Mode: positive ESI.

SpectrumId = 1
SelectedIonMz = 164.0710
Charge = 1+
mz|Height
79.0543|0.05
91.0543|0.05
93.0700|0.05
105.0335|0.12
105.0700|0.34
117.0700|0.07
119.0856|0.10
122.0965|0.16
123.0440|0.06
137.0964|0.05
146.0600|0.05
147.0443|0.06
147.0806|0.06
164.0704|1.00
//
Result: Mass differences fit NH3 to 147.0443, H2O to 146.0600. Ion formula probably C9H10NO2+. (p = 0.78). RT = 0.8 min

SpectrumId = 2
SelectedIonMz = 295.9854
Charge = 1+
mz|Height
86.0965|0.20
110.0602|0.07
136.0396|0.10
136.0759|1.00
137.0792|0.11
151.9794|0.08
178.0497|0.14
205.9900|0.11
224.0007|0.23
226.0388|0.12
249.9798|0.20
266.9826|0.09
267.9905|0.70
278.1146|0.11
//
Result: Mass differences fit CO to 267.9905, CH2O2 to 249.9798. Fragments with one fitting formula: 86.0965 C5H12N+. Formula: undetermined. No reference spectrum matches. RT = 1.3 min

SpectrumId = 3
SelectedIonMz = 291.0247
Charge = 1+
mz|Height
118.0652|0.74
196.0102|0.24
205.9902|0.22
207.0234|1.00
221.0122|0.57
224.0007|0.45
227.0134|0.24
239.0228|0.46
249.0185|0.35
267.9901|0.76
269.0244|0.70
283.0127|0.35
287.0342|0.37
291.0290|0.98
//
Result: Formula: undetermined. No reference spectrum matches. RT = 1.6 min

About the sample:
Sample origin: Alternaria
Mass spectrometer: Q Exactive
Preparation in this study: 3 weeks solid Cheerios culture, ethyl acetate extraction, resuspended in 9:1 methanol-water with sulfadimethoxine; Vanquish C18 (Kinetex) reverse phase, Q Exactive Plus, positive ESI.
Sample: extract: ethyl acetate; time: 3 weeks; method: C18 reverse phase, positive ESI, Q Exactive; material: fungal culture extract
Project: Chemical and Genetic Fungal Diversity
Tags: LCMS, ALTERNARIA
Repository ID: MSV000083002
